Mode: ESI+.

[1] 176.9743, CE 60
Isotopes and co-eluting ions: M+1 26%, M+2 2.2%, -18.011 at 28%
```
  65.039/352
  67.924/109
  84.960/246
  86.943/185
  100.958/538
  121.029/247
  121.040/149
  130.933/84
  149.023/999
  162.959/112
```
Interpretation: Probably not a sample metabolite as such: calcium adduct ion, CaC3H6N2O2Cl+. Confidence 0.57. Eluted at 7.6 min.

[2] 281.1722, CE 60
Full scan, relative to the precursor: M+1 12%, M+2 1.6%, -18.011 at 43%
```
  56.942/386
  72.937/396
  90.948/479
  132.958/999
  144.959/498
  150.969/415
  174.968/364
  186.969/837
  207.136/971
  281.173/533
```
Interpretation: Ion C14H26NaO4+, likely [M+Na]+ of C14H26O4; structure open. Much of the strong signal is not assigned to this ion. Eluted at 7.6 min.

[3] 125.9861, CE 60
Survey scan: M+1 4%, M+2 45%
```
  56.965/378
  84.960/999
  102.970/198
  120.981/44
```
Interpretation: Probably not a sample metabolite as such: calcium adduct ion, CaC3H4NO2+. Confidence 0.65. Eluted at 7.7 min.

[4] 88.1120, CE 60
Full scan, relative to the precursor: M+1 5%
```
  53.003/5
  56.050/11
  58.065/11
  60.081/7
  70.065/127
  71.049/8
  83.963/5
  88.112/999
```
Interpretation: Ion formula C5H14N+; adduct and structure open. Eluted at 7.7 min.

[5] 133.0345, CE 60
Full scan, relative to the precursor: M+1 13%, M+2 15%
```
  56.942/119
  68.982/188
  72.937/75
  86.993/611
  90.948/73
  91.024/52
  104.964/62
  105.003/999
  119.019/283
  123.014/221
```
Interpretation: Probably not a sample metabolite as such: magnesium adduct ion, MgC3H9O4+. Confidence 0.97. Eluted at 7.7 min.

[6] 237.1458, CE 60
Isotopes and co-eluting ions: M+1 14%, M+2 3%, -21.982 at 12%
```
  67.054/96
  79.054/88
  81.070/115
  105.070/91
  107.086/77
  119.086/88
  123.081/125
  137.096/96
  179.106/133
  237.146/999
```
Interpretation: Ion formula C12H22NaO3+; adduct and structure open. Another ion of the same compound would help confirm this. Confidence 0.98. Eluted at 7.7 min.
Peak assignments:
m/z 237.146 C12H22NaO3+ precursor
m/z 137.096 C9H13O+ loss of C3H9NaO2
m/z 123.081 C8H11O+ loss of C4H11NaO2
m/z 119.086 C9H11+ loss of C3H11NaO3
m/z 107.086 C8H11+ loss of C4H11NaO3
m/z 105.070 C8H9+ loss of C4H13NaO3
m/z 81.070 C6H9+ loss of C6H13NaO3
m/z 79.054 C6H7+ loss of C6H15NaO3
m/z 67.054 C5H7+ loss of C7H15NaO3

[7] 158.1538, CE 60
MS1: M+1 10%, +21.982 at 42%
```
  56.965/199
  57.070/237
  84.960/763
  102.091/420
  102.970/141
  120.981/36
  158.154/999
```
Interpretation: Best ion formula, uncertain: C9H20NO+. Eluted at 7.7 min.

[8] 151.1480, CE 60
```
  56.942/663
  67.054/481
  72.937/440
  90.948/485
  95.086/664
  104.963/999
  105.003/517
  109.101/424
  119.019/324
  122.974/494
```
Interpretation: Best ion formula, uncertain: C11H19+. Much of the strong signal is not assigned to this ion. The spectrum may be mixed. Eluted at 7.7 min.

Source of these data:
Organism or sample type: Cormus domestica
Instrument: Thermo Q Exactive Orbitrap
Extract: ethanol:water 4:1
Material: fruit
Time: T2 (ripening stage 2)
Method: positive mode, data-dependent top5 MS2
Sample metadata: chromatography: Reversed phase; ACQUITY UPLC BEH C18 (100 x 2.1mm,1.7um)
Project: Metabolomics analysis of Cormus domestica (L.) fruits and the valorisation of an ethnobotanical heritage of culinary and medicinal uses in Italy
